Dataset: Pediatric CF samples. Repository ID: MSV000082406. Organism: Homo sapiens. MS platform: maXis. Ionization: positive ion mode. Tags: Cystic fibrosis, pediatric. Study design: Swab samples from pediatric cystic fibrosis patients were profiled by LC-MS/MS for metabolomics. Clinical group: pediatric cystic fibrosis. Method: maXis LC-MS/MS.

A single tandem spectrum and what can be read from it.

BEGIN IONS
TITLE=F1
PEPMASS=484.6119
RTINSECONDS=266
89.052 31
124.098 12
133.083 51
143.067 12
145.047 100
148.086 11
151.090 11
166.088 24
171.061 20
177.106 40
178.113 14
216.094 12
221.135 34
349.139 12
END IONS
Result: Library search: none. No formula scored well. Small ions: 148.086 C8H10N3+.
